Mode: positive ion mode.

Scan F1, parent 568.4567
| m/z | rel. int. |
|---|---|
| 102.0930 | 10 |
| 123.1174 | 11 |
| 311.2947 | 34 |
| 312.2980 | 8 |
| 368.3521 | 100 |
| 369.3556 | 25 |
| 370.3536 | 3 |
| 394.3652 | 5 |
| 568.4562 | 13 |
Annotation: C33H62NO6+; most likely C33H61NO6 as [M+H]+. No structure assigned. This scan alone may not settle the call. Retention 439 s.
Chance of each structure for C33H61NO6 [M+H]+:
- 0.15 CCCCCCCCCCCCCCCCCC(=O)OCCN1C(C)(C)CC(OC(=O)CCC(=O)O)CC1(C)C (in silico)
- 0.85 not listed
Assigned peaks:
- 123.1174 C9H15+
- 311.2947 C20H39O2+
- 368.3521 C23H46NO2+
- 568.4562 precursor

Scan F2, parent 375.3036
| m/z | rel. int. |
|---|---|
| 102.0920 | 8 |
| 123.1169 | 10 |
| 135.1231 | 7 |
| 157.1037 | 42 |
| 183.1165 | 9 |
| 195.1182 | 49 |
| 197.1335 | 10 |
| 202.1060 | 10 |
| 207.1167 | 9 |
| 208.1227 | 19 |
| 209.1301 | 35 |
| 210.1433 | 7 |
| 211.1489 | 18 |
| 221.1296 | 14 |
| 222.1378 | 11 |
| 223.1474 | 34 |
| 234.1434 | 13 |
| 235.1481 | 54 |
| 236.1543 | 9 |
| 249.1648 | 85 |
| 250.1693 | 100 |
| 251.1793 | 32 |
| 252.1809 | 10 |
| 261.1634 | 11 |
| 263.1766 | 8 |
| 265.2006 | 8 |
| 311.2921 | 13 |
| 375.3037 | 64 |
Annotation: Ion formula probably C28H39+. May be an in-source fragment. Retention 440 s.

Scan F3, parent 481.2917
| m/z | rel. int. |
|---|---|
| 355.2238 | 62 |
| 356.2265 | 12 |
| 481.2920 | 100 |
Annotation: C28H42NaO5+; most likely C28H42O5 as [M+Na]+. No structure assigned. Retention 440 s.
Chance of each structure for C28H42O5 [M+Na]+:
- 0.30 Chaxine B, CC(C)C(C)C=CC(C)C1CCC2C(=CC(=O)OC3(C)CCC(O)CC3=O)C(=O)CCC21C
- 0.03 CC(C)C(C)C=CC(C)C1CCC2C(=CC(=O)OC3CCC(C)(O)C(=O)C3)C(=O)CCC21C
- 0.67 not listed
Assigned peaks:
- 355.2238 C21H32NaO3+ (C7H10O2 lost)
- 481.2920 precursor

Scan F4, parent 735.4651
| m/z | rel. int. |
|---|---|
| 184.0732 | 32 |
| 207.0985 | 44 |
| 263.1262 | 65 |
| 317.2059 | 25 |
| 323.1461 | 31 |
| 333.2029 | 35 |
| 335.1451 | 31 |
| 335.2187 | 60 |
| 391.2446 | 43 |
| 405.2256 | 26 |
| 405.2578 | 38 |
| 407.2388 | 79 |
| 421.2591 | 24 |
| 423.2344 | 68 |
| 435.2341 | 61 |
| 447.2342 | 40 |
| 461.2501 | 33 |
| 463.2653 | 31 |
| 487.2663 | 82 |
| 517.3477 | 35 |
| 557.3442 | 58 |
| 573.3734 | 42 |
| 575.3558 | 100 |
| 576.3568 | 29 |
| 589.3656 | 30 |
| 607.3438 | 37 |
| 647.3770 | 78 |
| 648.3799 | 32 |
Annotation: Tentative formulas, best first: C39H68NaO11+ 0.13. Retention 442 s.

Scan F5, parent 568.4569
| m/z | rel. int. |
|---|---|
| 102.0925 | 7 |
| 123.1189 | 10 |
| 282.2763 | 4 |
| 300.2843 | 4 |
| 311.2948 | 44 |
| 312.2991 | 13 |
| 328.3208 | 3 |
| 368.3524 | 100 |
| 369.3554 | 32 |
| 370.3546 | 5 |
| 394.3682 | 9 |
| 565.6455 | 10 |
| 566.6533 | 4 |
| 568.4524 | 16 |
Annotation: C33H62NO6+; most likely C33H61NO6 as [M+H]+. No structure assigned. This scan alone may not settle the call. Retention 442 s.
Chance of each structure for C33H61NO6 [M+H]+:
- 0.20 CCCCCCCCCCCCCCCCCC(=O)OCCN1C(C)(C)CC(OC(=O)CCC(=O)O)CC1(C)C (in silico)
- 0.80 not listed
Assigned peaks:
- 311.2948 C20H39O2+
- 368.3524 C23H46NO2+
- 394.3682 C25H48NO2+ (C8H14O4 lost)
- 568.4524 precursor

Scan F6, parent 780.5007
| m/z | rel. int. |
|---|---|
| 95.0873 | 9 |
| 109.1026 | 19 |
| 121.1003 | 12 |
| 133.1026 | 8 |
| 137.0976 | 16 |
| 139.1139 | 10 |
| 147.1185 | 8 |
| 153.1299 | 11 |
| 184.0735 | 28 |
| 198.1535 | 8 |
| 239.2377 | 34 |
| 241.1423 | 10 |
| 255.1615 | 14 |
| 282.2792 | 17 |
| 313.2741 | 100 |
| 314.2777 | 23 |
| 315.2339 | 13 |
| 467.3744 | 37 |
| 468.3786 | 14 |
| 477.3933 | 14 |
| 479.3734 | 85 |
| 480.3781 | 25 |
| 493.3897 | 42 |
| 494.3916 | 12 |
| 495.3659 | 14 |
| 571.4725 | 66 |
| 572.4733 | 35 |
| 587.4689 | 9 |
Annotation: Unknown. Retention 447 s.

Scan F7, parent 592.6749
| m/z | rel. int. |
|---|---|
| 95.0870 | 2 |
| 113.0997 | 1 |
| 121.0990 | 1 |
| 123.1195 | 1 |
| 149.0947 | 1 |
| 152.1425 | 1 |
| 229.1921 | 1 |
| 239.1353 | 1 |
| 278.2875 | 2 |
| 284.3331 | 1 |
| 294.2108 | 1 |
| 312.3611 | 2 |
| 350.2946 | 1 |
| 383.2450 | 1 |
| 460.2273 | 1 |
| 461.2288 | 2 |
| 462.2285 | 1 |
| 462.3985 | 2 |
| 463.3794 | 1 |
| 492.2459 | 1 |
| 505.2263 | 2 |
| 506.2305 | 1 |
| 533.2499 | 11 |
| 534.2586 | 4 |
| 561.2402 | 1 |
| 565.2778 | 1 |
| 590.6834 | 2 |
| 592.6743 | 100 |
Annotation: Composition C41H86N+; not identified further. This scan alone may not settle the call. Retention 454 s.

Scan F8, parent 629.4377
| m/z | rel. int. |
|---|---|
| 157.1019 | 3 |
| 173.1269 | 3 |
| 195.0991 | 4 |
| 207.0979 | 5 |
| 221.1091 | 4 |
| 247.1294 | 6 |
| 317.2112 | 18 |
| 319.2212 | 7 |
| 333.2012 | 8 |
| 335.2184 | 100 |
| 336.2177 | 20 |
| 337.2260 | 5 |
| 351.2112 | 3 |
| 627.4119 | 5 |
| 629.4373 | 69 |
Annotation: C36H62NaO7+; most likely C36H62O7 as [M+Na]+. No structure assigned. Retention 464 s.
Assigned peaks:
- 195.0991 C9H16NaO3+
- 247.1294 C13H20NaO3+
- 317.2112 C20H29O3+
- 335.2184 C18H32NaO4+
- 629.4373 precursor

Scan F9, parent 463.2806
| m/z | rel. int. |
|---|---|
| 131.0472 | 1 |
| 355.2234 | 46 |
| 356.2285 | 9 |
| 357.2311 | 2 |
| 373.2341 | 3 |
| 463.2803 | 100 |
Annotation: C28H40NaO4+; most likely C28H40O4 as [M+Na]+. No structure assigned. Retention 465 s.
Chance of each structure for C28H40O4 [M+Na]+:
- 0.48 Jiangxienone, CC(C)C(C)C=CC(C)C1CCC2C(=CC(=O)OC3(C)CCC=CC3=O)C(=O)CCC21C
- 0.52 not listed
Assigned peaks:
- 355.2234 C21H32NaO3+ (C7H8O lost)
- 373.2341 C21H34NaO4+ (C7H6 lost)
- 463.2803 precursor

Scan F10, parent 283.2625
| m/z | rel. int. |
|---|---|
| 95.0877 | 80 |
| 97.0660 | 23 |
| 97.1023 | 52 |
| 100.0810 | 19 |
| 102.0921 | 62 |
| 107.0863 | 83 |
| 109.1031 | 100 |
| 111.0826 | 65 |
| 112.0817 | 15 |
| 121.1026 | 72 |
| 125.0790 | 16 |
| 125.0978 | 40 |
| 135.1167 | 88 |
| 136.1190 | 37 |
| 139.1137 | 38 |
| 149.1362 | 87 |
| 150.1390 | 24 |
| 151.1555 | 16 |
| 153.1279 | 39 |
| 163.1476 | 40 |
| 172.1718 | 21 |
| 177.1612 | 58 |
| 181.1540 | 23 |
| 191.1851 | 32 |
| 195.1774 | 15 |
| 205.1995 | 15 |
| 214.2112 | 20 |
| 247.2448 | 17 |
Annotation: Composition C18H35O2+; not identified further. Much of the strong signal is not assigned to this ion. Retention 467 s.

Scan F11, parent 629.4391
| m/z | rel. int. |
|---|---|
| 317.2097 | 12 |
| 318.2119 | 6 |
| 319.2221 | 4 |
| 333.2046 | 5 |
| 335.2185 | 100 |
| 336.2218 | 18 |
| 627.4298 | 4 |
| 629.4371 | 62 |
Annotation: C36H62NaO7+; most likely C36H62O7 as [M+Na]+. No structure assigned. Retention 467 s.
Assigned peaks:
- 335.2185 C18H32NaO4+
- 629.4371 precursor

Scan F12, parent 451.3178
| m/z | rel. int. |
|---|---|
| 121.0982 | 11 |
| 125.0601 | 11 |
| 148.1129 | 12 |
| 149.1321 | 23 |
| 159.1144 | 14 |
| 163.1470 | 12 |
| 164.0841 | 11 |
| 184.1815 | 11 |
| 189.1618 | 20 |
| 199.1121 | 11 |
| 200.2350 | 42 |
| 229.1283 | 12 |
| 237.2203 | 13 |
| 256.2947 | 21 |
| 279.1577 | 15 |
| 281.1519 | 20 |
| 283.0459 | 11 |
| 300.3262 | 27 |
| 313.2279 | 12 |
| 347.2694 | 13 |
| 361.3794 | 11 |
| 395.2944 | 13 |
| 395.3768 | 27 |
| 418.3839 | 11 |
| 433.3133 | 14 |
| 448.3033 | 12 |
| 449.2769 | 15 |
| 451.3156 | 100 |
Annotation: Composition C28H44NaO3+; not identified further. Another ion of the same compound would help confirm this. Retention 471 s.

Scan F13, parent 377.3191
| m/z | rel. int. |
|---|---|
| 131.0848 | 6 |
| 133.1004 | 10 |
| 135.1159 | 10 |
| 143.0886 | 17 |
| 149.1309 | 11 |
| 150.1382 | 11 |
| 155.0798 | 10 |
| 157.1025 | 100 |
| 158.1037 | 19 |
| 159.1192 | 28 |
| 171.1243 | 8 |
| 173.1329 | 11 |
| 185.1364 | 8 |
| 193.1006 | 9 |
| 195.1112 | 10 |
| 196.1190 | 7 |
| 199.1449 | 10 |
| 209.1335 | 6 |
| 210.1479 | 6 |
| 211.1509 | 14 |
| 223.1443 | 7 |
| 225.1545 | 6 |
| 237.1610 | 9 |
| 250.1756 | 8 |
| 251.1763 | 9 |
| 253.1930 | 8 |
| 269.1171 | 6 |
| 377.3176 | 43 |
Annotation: Composition C28H41+; not identified further. This scan alone may not settle the call. Retention 484 s.

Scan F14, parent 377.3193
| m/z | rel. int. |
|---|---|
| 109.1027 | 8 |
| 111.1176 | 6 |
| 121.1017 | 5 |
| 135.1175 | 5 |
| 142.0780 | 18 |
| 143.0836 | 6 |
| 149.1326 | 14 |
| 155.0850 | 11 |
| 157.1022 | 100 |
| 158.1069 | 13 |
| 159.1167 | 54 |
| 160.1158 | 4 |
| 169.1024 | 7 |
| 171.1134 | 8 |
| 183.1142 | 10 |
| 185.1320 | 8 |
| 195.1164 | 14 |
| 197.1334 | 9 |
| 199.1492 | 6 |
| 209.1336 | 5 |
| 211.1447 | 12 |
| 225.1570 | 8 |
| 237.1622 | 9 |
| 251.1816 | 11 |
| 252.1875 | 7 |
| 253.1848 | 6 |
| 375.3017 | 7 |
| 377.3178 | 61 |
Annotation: Tentative formulas, best first: C28H41+ 0.76. Under C28H41+: fragment formulas: 209.1336 C16H17+, 199.1492 C15H19+, 197.1334 C15H17+, 195.1164 C15H15+, 185.1320 C14H17+, 159.1167 C12H15+, 157.1022 C12H13+, 155.0850 C12H11+, 149.1326 C11H17+, 135.1175 C10H15+, 121.1017 C9H13+, 111.1176 C8H15+. Retention 489 s.

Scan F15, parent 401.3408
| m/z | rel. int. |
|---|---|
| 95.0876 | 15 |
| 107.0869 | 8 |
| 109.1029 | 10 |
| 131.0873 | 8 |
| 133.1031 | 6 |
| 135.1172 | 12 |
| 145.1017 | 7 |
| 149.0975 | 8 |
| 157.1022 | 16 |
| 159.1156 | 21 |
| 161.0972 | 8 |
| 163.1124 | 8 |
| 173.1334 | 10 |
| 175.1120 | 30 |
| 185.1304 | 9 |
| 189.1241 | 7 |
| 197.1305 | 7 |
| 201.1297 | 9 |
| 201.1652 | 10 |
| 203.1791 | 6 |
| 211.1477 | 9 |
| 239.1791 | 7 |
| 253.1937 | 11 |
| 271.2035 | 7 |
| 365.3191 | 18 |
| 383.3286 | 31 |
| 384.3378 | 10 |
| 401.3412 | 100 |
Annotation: Composition C27H45O2+; not identified further. This scan alone may not settle the call. Retention 491 s.

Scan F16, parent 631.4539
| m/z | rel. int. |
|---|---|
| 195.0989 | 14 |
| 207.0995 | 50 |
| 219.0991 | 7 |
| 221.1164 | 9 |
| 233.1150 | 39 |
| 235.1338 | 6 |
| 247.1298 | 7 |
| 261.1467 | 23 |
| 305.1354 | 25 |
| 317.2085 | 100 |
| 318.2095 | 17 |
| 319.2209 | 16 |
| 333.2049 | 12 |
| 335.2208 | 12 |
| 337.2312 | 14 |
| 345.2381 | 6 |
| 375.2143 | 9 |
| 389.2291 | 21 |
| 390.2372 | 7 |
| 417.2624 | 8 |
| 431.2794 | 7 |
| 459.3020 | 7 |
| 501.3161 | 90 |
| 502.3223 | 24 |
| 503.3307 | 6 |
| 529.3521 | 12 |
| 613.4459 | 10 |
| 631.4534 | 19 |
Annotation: Losses from the precursor: H2O to 613.4459. Retention 499 s.

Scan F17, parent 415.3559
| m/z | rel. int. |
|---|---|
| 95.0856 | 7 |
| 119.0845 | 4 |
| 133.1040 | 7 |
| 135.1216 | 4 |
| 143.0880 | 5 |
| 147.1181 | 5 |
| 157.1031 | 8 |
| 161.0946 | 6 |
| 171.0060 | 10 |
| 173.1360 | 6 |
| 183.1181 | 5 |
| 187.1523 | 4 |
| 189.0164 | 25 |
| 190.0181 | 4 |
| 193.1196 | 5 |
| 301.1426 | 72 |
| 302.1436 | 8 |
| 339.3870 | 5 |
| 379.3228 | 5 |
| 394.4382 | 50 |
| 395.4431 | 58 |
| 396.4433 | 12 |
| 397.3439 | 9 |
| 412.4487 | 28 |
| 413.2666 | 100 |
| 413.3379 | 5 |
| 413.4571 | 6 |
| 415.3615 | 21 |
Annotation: Composition C28H47O2+; not identified further. This scan alone may not settle the call. Much of the strong signal is not assigned to this ion. Retention 504 s.

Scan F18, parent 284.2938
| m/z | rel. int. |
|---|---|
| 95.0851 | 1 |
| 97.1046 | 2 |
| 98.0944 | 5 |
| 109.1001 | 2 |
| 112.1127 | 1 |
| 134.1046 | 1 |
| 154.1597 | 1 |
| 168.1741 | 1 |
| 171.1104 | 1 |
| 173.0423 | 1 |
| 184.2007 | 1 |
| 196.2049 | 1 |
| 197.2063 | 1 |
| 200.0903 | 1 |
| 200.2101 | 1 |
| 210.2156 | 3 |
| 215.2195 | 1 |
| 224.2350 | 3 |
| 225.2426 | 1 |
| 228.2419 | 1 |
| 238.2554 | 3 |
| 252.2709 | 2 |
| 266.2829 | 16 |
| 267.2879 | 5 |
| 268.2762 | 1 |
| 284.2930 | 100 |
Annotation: Losses from the precursor: H2O to 266.2829. By mass alone: 168.1741 C11H22N+, 154.1597 C10H20N+. Retention 508 s.

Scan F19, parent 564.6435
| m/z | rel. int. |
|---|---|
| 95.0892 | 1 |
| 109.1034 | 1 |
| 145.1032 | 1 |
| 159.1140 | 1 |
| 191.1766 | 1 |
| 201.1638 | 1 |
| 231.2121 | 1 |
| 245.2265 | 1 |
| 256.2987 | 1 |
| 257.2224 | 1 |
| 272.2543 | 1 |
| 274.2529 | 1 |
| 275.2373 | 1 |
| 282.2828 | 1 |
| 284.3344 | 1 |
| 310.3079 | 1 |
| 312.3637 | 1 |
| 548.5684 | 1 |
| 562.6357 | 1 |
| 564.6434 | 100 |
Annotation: Ion formula probably C39H82N+. Retention 510 s.

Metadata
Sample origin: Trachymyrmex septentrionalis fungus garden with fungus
MS platform: maXis
Material: fungus garden
Method: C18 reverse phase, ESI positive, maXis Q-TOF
Extract: dichloromethane-methanol 2:1
Strain: JKS1884
Study: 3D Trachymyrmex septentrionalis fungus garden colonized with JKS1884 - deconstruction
